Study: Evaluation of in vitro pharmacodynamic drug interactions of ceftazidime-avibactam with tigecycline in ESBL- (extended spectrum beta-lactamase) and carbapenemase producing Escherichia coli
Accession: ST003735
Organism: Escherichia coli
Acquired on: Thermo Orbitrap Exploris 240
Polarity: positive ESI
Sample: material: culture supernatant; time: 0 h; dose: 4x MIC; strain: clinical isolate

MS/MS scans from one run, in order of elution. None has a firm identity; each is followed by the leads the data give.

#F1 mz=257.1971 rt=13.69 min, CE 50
67.0544[45] <C5H7+>
68.0494[42] <C4H6N+>
70.0650[65] <C4H8N+>
84.0445[128] <C4H6NO+>
84.0807[1000] <C5H10N+>
85.0397[49] <C3H5N2O+>
85.0780[58]
85.0841[433]
111.0917[35]
112.0757[62] <C6H10NO+>
112.0953[39]
113.0790[58]
129.1023[191] <C6H13N2O+>
130.0870[40]
139.0866[252] <C7H11N2O+>
140.0904[296]
168.0873[52]
169.0926[39]
196.1528[95]
223.1452[46]
224.1478[617]
241.1741[119]
Annotation: Composition C12H25N4O2+; not identified further. Class: Carboxylic acids and derivatives. A better scan would help confirm this. (p = 0.91)

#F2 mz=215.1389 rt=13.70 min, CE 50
70.0651[1000] <C4H8N+>
72.0807[27]
116.0708[25]
215.1395[24] <C10H19N2O3+ precursor>
Annotation: Likely H-Pro-Val-OH, CC(C)C(NC(=O)C1CCCN1)C(=O)O or a close isomer (C10H18N2O3, [M+H]+). Class: Carboxylic acids and derivatives. (p = 0.78).
Structure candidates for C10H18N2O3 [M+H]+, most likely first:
- 78% H-Pro-Val-OH, CC(C)C(NC(=O)C1CCCN1)C(=O)O
- 22% other

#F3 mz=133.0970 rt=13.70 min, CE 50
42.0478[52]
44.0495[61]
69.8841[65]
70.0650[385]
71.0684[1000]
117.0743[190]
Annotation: Likely formula C5H12N2O2 ([M+H]+, ion C5H13N2O2+). Much of the strong signal is not assigned to this ion.

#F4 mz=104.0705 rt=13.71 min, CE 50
56.0494[1000] <C3H6N+ (loss of CH4O2)>
57.0336[66] <C3H5O+ (loss of CH5NO)>
58.0651[92] <C3H8N+ (loss of CH2O2)>
61.0106[623]
69.0337[51] <C4H5O+ (loss of H2O + NH3)>
74.0601[63] <C3H8NO+ (loss of CH2O)>
86.0601[70] <C4H8NO+ (loss of H2O)>
87.0442[78] <C4H7O2+ (loss of NH3)>
104.0708[96] <C4H10NO2+ precursor>
Annotation: Likely formula C4H9NO2 ([M+H]+, ion C4H10NO2+). (p = 0.86).
Structure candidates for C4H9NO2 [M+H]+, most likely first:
- 11% (3-aminooxetan-3-yl)methanol, NC1(CO)COC1
- 89% other

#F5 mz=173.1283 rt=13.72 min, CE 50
58.0651[152] <C3H8N+>
70.0650[241] <C4H8N+>
84.0805[1000] <C5H10N+ (loss of C3H7NO2)>
127.9988[112]
133.0545[111]
168.9794[117]
Annotation: Likely formula C8H16N2O2 ([M+H]+, ion C8H17N2O2+). (p = 0.85)

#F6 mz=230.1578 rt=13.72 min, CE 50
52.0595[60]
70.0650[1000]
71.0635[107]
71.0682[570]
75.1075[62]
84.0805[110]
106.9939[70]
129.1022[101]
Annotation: Composition C11H21N2O3+; not identified further. The selected precursor is its M+1 isotope peak. (p = 0.93)

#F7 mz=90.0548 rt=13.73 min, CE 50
44.0494[1000] <C2H6N+ (loss of CH2O2)>
72.0808[28]
90.0552[44] <C3H8NO2+ precursor>
Annotation: Likely formula C3H7NO2 ([M+H]+, ion C3H8NO2+). (p = 0.76).
Structure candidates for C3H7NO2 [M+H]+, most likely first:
- 34% Alanine, CC(N)C(=O)O
- 3% Sarcosine, CNCC(=O)O
- 63% other

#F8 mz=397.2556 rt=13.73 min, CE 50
70.0651[95] <C4H8N+>
83.0602[57] <C4H7N2+>
84.0807[853] <C5H10N+>
87.0327[63]
110.0712[1000] <C5H8N3+>
129.1025[236] <C6H13N2O+>
156.0767[906] <C6H10N3O2+>
Annotation: [M+H]+ of C18H32N6O4; a weak lead is CC(C)CC(NC(=O)C(N)CCCCN)C(=O)NC(Cc1cnc[nH]1)C(=O)O or something close to it. Class: Polypeptides. (p = 0.52).
Structure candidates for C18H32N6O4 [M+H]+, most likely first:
- 7% CC(C)CC(NC(=O)C(N)CCCCN)C(=O)NC(Cc1cnc[nH]1)C(=O)O
- 7% CCC(C)C(NC(=O)C(N)CCCCN)C(=O)NC(Cc1cnc[nH]1)C(=O)O
- 86% other

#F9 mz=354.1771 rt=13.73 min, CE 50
84.0806[469] <C5H10N+>
84.9791[207]
107.0605[204] <C6H7N2+>
107.9823[237]
119.0605[354] <C7H7N2+>
134.0712[513] <C7H8N3+>
147.0553[431] <C8H7N2O+>
164.0822[1000] <C8H10N3O+>
Annotation: Likely formula C15H23N5O5 ([M+H]+, ion C15H24N5O5+). (p = 0.73)

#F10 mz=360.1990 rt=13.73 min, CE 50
70.0652[1000] <C4H8N+>
84.0810[536] <C5H10N+>
116.0703[250] <C5H10NO2+>
139.0492[247] <C6H7N2O2+>
Annotation: Likely formula C13H25N7O5 ([M+H]+, ion C13H26N7O5+). Class: Polypeptides. A better scan would help confirm this. (p = 0.90)

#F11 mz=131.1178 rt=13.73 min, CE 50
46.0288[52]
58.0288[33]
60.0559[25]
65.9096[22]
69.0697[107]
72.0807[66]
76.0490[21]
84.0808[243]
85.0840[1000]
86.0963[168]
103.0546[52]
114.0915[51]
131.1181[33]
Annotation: Composition C6H15N2O+; not identified further. Much of the strong signal is not assigned to this ion. The spectrum may be mixed.

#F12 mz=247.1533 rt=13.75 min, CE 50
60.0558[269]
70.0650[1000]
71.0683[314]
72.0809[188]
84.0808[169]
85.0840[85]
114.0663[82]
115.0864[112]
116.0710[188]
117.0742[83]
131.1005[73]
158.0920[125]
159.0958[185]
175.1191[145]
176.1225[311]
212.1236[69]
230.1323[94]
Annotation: By mass alone: 115.0864 C5H11N2O+, 114.0663 C4H8N3O+, 84.0808 C5H10N+, 72.0809 C4H10N+, 70.0650 C4H8N+. Possible markers: 84.0808 (lysine or pipecolate immonium), 70.0650 (proline immonium). No formula scored well. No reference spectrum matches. The spectrum may be mixed.

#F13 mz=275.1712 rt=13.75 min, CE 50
56.0496[21]
70.0651[73] <C4H8N+>
84.0807[1000] <C5H10N+>
98.0966[31]
101.0710[258] <C4H9N2O+>
101.1071[22]
116.0702[21]
129.0654[27]
129.1022[199] <C6H13N2O+>
130.0861[343] <C6H12NO2+>
147.1128[190] <C6H15N2O2+>
175.1193[24]
218.1485[24]
275.1723[31] <C11H23N4O4+ precursor>
Annotation: [M+H]+ of C11H22N4O4; a weak lead is Lys-Gln, NCCCCC(N)C(=O)NC(CCC(N)=O)C(=O)O or something close to it. Class: Carboxylic acids and derivatives. (p = 0.57).
Structure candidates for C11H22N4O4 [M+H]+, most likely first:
- 57% Lys-Gln, NCCCCC(N)C(=O)NC(CCC(N)=O)C(=O)O
- 43% other

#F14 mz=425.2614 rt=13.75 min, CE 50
60.0556[76]
70.0651[1000] <C4H8N+>
86.0965[71] <C5H12N+>
95.0418[56]
95.0603[70] <C5H7N2+>
98.0603[62] <C5H8NO+>
107.8510[49]
110.0711[631] <C5H8N3+>
112.0872[247] <C5H10N3+>
114.9599[63]
132.9260[54]
156.0769[327] <C6H10N3O2+>
157.1090[115] <C6H13N4O+>
175.1187[74] <C6H15N4O2+>
225.1714[251] <C11H21N4O+>
271.1784[103]
288.2019[283] <C12H26N5O3+>
309.2297[57]
425.2635[163] <C18H33N8O4+ precursor>
Annotation: [M+H]+ of C18H32N8O4; a weak lead is CC(C)CC(NC(=O)C(N)CCCN=C(N)N)C(=O)NC(Cc1cnc[nH]1)C(=O)O or something close to it. Class: Polypeptides. (p = 0.52).
Structure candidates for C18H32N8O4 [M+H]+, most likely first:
- 13% CC(C)CC(NC(=O)C(N)CCCN=C(N)N)C(=O)NC(Cc1cnc[nH]1)C(=O)O
- 6% CCC(C)C(NC(=O)C(N)CCCN=C(N)N)C(=O)NC(Cc1cnc[nH]1)C(=O)O
- 81% other

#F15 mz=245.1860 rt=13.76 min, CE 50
56.0495[33]
62.0077[30]
69.0699[85] <C5H9+>
70.0649[195] <C4H8N+>
71.0682[31]
73.0758[38]
74.0343[28]
84.0806[189] <C5H10N+>
84.9161[28]
86.0964[1000] <C5H12N+>
120.0816[66] <C8H10N+>
158.0917[32]
Annotation: [M+H]+ of C12H24N2O3; a weak lead is H-Leu-Ile-OH, CCC(C)C(NC(=O)C(N)CC(C)C)C(=O)O or something close to it. Class: Carboxylic acids and derivatives. (p = 0.56)

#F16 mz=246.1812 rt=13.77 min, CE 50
55.0542[36]
56.0496[27]
60.0555[296]
70.0650[1000] <C4H8N+>
72.0806[296] <C4H10N+>
84.0807[724] <C5H10N+>
86.0966[50] <C5H12N+>
87.1000[34]
112.0865[99] <C5H10N3+>
114.0663[168] <C4H8N3O+>
114.1023[30]
115.0868[116] <C5H11N2O+>
116.0706[356] <C5H10NO2+>
129.1018[65] <C6H13N2O+>
130.0863[83] <C6H12NO2+>
130.0980[79] <C5H12N3O+>
147.1130[73] <C6H15N2O2+ (loss of C5H9NO)>
158.0923[313] <C6H12N3O2+ (loss of C5H12O)>
175.1189[565]
187.1083[49] <C8H15N2O3+ (loss of C3H9N)>
211.1188[49]
229.1291[84]
Annotation: Likely formula C11H23N3O3 ([M+H]+, ion C11H24N3O3+). Class: Carboxylic acids and derivatives. (p = 0.86) The spectrum may be mixed.

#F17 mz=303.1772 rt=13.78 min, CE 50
70.0652[1000] <C4H8N+>
84.0810[951] <C5H10N+>
85.0845[371]
101.0710[462] <C4H9N2O+>
116.0705[580] <C5H10NO2+>
145.8788[322]
158.0925[504] <C6H12N3O2+>
173.8699[337]
188.0289[342]
206.1798[348]
Annotation: Composition C11H23N6O4+; not identified further. A better scan would help confirm this. (p = 0.97)

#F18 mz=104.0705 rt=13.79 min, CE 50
43.0142[29]
43.0178[31]
56.0494[1000] <C3H6N+ (loss of CH4O2)>
57.0335[77] <C3H5O+ (loss of CH5NO)>
58.0652[81] <C3H8N+ (loss of CH2O2)>
61.0106[551]
69.0334[38]
74.0603[46] <C3H8NO+ (loss of CH2O)>
82.1077[30]
86.0604[39]
87.0442[73] <C4H7O2+ (loss of NH3)>
104.0709[87] <C4H10NO2+ precursor>
Annotation: Likely formula C4H9NO2 ([M+H]+, ion C4H10NO2+). (p = 0.86).
Structure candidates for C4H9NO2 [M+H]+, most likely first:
- 11% (3-aminooxetan-3-yl)methanol, NC1(CO)COC1
- 89% other

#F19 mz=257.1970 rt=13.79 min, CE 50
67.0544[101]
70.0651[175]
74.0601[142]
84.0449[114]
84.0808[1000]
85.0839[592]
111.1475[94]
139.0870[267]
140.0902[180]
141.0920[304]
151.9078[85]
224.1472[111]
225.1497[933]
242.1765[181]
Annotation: Composition C12H25N4O2+; not identified further. A better scan would help confirm this.

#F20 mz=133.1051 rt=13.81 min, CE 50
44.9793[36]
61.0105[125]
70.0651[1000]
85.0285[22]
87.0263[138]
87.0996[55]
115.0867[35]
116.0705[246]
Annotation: Likely formula C6H13NO2 ([M+H]+, ion C6H14NO2+). The selected precursor is its M+1 isotope peak. (p = 0.77) The spectrum may be mixed.

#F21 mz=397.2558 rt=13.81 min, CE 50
84.0807[1000] <C5H10N+>
95.0596[105] <C5H7N2+>
110.0711[839] <C5H8N3+>
129.1024[314] <C6H13N2O+>
156.0769[646] <C6H10N3O2+>
182.8871[117]
190.8898[122]
Annotation: [M+H]+ of C18H32N6O4; a weak lead is CC(C)CC(NC(=O)C(N)CCCCN)C(=O)NC(Cc1cnc[nH]1)C(=O)O or something close to it. Class: Polypeptides. (p = 0.52).
Structure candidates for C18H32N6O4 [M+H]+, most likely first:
- 7% CC(C)CC(NC(=O)C(N)CCCCN)C(=O)NC(Cc1cnc[nH]1)C(=O)O
- 7% CCC(C)C(NC(=O)C(N)CCCCN)C(=O)NC(Cc1cnc[nH]1)C(=O)O
- 86% other

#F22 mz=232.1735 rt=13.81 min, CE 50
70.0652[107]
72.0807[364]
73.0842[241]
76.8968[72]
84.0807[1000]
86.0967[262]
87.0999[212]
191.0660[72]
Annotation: Likely formula C11H22N2O3 ([M+H]+, ion C11H23N2O3+). Class: Carboxylic acids and derivatives. The selected precursor is its M+1 isotope peak. (p = 0.72)
